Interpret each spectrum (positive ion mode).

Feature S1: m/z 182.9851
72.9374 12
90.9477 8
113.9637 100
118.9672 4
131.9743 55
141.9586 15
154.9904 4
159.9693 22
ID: Reads as inorganic or metal-containing ion. Confidence 0.80. Retention time: 420 s.

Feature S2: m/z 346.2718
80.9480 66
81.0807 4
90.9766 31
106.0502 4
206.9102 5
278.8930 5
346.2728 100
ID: Composition C20H37NNaO2+; not identified further. Another ion of the same compound would help confirm this. Retention time: 420 s.

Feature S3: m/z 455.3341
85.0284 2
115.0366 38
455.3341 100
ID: Tentative composition C24H48NaO6+. Confidence 0.84. Retention time: 422 s.
Peak formulas, by exact mass: 85.0284: C4H5O2+ | 115.0366: C3H8NaO3+ | 455.3341: C24H48NaO6+ (precursor)

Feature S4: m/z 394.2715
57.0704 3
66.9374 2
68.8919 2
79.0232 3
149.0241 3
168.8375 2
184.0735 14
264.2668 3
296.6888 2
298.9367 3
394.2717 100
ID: Low-mass fragments fit 57.0704 C4H9+. Candidate ion formulas, none certain: C19H41NO5P+ 0.26. Retention time: 420 s.

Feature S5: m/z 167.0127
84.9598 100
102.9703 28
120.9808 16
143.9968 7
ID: Reads as inorganic or metal-containing ion. Confidence 0.80. Retention time: 422 s.

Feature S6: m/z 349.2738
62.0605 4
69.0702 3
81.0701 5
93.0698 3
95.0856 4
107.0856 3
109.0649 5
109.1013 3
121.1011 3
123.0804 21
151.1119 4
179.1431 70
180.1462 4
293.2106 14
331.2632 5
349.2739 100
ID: [M+H]+ of C22H36O3; a weak lead is 12,15-Epoxy-13,14-dimethyleicosa-10,12,14-trienoic acid, CCCCCc1oc(C=CCCCCCCCCC(=O)O)c(C)c1C or something close to it. Confidence 0.54. Retention time: 421 s.
Peak formulas, by exact mass: 69.0702: C5H9+ | 81.0701: C6H9+ | 93.0698: C7H9+ | 95.0856: C7H11+ | 107.0856: C8H11+ | 109.0649: C7H9O+ | 109.1013: C8H13+ | 121.1011: C9H13+ | 123.0804: C8H11O+ | 151.1119: C10H15O+ | 179.1431: C12H19O+ | 293.2106: C18H29O3+ | 331.2632: C22H35O2+ | 349.2739: C22H37O3+ (precursor)
Structure candidates for C22H36O3 [M+H]+, most likely first: 0.54 12,15-Epoxy-13,14-dimethyleicosa-10,12,14-trienoic acid, CCCCCc1oc(C=CCCCCCCCCC(=O)O)c(C)c1C | 0.46 something else

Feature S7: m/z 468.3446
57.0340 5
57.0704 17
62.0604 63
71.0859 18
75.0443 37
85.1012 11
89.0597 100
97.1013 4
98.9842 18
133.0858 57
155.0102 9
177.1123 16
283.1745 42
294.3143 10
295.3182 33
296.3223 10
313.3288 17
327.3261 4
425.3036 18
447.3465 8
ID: Tentatively the lipid LPE O-18:0 (C23H50NO6P, [M+H]+). Confidence 0.58. Retention time: 421 s.
Peak formulas, by exact mass: 57.0340: C3H5O+ | 57.0704: C4H9+ | 62.0604: C2H8NO+ | 71.0859: C5H11+ | 75.0443: C3H7O2+ | 85.1012: C6H13+ | 97.1013: C7H13+ | 98.9842: H4O4P+ | 155.0102: C3H8O5P+ | 327.3261: C21H43O2+ | 425.3036: C21H46O6P+

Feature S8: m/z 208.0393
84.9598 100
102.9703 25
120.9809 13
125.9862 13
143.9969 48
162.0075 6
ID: Probably not a sample metabolite as such: calcium adduct ion, CaC7H10N3O2+. Confidence 0.80. Retention time: 419 s.
